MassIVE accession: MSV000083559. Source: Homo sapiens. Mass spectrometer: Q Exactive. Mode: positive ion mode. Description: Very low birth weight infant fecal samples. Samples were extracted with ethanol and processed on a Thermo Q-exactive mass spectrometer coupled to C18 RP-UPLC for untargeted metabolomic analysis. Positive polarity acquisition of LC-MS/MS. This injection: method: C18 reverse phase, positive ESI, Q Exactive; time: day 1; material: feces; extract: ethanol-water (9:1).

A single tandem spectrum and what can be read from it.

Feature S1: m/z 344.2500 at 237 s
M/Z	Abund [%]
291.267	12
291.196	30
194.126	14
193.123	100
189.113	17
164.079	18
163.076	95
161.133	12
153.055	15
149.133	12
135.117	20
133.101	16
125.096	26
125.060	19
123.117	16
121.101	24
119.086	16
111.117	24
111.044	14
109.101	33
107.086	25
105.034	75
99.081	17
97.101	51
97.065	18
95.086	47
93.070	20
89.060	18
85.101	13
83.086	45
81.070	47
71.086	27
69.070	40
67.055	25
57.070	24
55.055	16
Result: Small ions: 135.117 C10H15+, 133.101 C10H13+, 123.117 C9H15+, 121.101 C9H13+, 119.086 C9H11+, 111.117 C8H15+, 111.044 C6H7O2+, 109.101 C8H13+, 107.086 C8H11+, 97.101 C7H13+, 97.065 C6H9O+, 95.086 C7H11+, 93.070 C7H9+, 89.060 C4H9O2+, 85.101 C6H13+, 83.086 C6H11+, 81.070 C6H9+, 71.086 C5H11+, 69.070 C5H9+, 67.055 C5H7+, 57.070 C4H9+, 55.055 C4H7+. Formula: undetermined. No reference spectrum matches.
